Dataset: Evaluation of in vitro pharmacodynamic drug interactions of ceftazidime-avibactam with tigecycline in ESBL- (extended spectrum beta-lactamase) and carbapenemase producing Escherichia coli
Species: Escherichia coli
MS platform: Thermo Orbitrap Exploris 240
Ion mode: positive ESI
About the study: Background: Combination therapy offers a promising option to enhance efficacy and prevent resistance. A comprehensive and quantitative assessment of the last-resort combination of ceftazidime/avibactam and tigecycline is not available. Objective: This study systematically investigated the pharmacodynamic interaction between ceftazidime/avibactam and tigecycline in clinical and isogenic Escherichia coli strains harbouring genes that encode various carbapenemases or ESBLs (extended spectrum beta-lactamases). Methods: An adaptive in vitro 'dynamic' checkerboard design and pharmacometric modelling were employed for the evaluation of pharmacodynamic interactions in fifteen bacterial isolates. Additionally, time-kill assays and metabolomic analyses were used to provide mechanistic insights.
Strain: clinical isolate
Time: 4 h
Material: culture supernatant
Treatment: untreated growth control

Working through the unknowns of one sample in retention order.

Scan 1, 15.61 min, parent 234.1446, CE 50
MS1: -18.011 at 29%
60.0443 11 [C2H6NO+ (loss of C7H14N2O3)]
68.8928 7
81.5006 8
84.0806 100 [C5H10N+ (loss of C4H10N2O4)]
178.3664 7
228.4175 62
Result: Ion C9H20N3O4+, likely [M+H]+ of C9H19N3O4; structure open. Likely class: Carboxylic acids and derivatives. Estimated probability 0.72.
Chance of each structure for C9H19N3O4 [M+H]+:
42% Lysyl-serine, NCCCCC(N)C(=O)NC(CO)C(=O)O
6% Seryl-lysine, NCCCCC(NC(=O)C(N)CO)C(=O)O
52% something else

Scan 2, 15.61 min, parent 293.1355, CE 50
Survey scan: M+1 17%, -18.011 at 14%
83.0604 10 [C4H7N2+]
84.0806 5 [C5H10N+]
91.9973 5
93.0447 9 [C5H5N2+]
110.0711 100 [C5H8N3+ (loss of C7H9N3O3)]
156.0765 24 [C6H10N3O2+ (loss of C6H7N3O)]
170.1672 6
239.2083 4
Result: [M+H]+ of C12H16N6O3; probably His-his, NC(Cc1c[nH]cn1)C(=O)NC(Cc1c[nH]cn1)C(=O)O or a near isomer. Likely class: Carboxylic acids and derivatives. Estimated probability 0.77.
Chance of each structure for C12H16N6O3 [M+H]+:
77% His-his, NC(Cc1c[nH]cn1)C(=O)NC(Cc1c[nH]cn1)C(=O)O
23% something else

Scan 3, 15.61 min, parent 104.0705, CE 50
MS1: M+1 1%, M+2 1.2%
59.0590 20
60.0442 100 [C2H6NO+ (loss of C2H4O)]
69.8867 21
Result: Ion C4H10NO2+, likely [M+H]+ of C4H9NO2; structure open. Estimated probability 0.82.
